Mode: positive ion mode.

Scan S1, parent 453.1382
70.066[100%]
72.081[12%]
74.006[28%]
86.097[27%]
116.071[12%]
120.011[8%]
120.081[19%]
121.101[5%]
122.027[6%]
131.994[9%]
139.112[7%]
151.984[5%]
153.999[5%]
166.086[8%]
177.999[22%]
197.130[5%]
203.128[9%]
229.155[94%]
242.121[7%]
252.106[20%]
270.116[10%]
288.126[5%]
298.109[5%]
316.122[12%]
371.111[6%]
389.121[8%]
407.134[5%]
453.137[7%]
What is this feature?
Small ions: 139.112 C9H15O+, 121.101 C9H13+, 120.081 C8H10N+, 116.071 C5H10NO2+, 86.097 C5H12N+, 72.081 C4H10N+, 70.066 C4H8N+. Elutes at 7.1 min.

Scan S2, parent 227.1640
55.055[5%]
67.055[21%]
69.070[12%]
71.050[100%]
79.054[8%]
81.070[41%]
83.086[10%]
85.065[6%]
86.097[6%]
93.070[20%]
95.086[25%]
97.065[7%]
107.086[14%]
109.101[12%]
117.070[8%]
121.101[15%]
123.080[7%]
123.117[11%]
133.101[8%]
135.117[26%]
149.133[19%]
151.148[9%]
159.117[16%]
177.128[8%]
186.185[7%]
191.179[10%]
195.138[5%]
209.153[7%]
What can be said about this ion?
A weak lead: FA 12:2;O methyl ester, C13H22O3, [M+H]+. Confidence 0.57. Elutes at 11.4 min.
Annotated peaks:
- 55.055 C4H7+
- 67.055 C5H7+
- 69.070 C5H9+
- 71.050 C4H7O+
- 79.054 C6H7+
- 81.070 C6H9+
- 83.086 C6H11+
- 85.065 C5H9O+
- 93.070 C7H9+
- 95.086 C7H11+
- 97.065 C6H9O+
- 107.086 C8H11+
- 109.101 C8H13+
- 117.070 C9H9+
- 121.101 C9H13+
- 123.080 C8H11O+
- 123.117 C9H15+
- 133.101 C10H13+ (loss of C3H10O3)
- 135.117 C10H15+ (loss of C3H8O3)
- 149.133 C11H17+ (loss of C2H6O3)
- 151.148 C11H19+ (loss of C2H4O3)
- 159.117 C12H15+ (loss of CH8O3)
- 177.128 C12H17O+ (loss of CH6O2)
- 195.138 C12H19O2+ (loss of CH4O)
- 209.153 C13H21O2+ (loss of H2O)

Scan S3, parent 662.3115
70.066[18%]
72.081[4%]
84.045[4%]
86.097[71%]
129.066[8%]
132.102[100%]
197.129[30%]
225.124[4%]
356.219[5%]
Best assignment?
Small ions: 132.102 C6H14NO2+, 129.066 C5H9N2O2+, 86.097 C5H12N+, 70.066 C4H8N+. Formula candidates: C33H48N3O9S+, score 0.14. Elutes at 6.7 min.

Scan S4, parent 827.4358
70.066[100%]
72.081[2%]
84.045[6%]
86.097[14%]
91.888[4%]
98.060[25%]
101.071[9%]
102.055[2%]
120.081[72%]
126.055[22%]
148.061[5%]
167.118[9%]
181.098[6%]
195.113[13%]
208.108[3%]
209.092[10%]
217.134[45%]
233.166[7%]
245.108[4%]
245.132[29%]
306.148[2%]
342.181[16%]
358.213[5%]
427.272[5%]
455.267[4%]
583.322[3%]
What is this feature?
Small ions: 167.118 C9H15N2O+, 148.061 C5H10NO4+, 126.055 C6H8NO2+, 120.081 C8H10N+, 101.071 C4H9N2O+, 98.060 C5H8NO+, 86.097 C5H12N+, 84.045 C4H6NO+, 70.066 C4H8N+. Elutes at 6.5 min.

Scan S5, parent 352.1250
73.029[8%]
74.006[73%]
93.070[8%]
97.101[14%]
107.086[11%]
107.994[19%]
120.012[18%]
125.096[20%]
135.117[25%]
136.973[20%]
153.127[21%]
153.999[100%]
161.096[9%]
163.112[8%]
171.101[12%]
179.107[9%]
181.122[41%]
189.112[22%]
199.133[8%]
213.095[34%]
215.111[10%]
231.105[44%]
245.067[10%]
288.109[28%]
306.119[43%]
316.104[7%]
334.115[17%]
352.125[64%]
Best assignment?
Tentative composition C14H26NO5S2+. Confidence 0.80. Elutes at 6.5 min.
Annotated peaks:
- 73.029 C3H5O2+
- 74.006 C2H4NS+
- 93.070 C7H9+
- 97.101 C7H13+
- 107.086 C8H11+
- 120.012 C3H6NO2S+
- 125.096 C8H13O+
- 135.117 C10H15+
- 136.973 C3H5O2S2+
- 153.127 C10H17O+
- 153.999 C3H8NO2S2+
- 161.096 C11H13O+
- 163.112 C11H15O+
- 171.101 C9H15O3+
- 179.107 C11H15O2+
- 181.122 C11H17O2+
- 189.112 C9H17O4+
- 199.133 C11H19O3+
- 213.095 C11H17O2S+
- 215.111 C11H19O2S+
- 231.105 C11H19O3S+
- 245.067 C11H17O2S2+
- 288.109 C13H22NO2S2+ (loss of CH2O2 + H2O)
- 306.119 C13H24NO3S2+ (loss of CH2O2)
- 316.104 C14H22NO3S2+ (loss of 2 H2O)
- 334.115 C14H24NO4S2+ (loss of H2O)
- 352.125 C14H26NO5S2+ (precursor)

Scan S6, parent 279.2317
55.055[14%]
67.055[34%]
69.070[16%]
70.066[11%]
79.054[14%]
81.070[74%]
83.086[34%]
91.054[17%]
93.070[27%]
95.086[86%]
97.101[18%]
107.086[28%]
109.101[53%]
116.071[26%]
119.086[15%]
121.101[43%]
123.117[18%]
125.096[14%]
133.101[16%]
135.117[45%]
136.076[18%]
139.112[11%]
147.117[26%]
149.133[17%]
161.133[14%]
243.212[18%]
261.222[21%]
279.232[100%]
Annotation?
Neutral losses: H2O to 261.222. Small ions: 161.133 C12H17+, 149.133 C11H17+, 147.117 C11H15+, 139.112 C9H15O+, 135.117 C10H15+, 133.101 C10H13+, 125.096 C8H13O+, 123.117 C9H15+, 121.101 C9H13+, 119.086 C9H11+, 109.101 C8H13+, 107.086 C8H11+, 97.101 C7H13+, 95.086 C7H11+, 93.070 C7H9+, 91.054 C7H7+, 83.086 C6H11+, 81.070 C6H9+, 79.054 C6H7+, 70.066 C4H8N+, 69.070 C5H9+, 67.055 C5H7+, 55.055 C4H7+. Elutes at 8.8 min.

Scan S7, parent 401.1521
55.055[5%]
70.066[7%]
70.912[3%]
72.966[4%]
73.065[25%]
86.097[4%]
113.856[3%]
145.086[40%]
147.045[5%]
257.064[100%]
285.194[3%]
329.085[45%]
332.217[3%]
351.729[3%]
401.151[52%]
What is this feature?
Small ions: 145.086 C7H13O3+, 73.065 C4H9O+, 70.066 C4H8N+. Elutes at 8.1 min.

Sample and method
Species: Bacteroides thetaiotaomicron
Instrument: Q Exactive
Preparation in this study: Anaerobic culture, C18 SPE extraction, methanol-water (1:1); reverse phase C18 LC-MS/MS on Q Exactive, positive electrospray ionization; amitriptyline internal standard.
Medium: PSB
Time: 72 h
Strain: VPI-5482
Treatment: Pickles extract
Method: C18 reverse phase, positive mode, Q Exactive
Extract: C18 SPE, methanol-water (1:1)
Dataset: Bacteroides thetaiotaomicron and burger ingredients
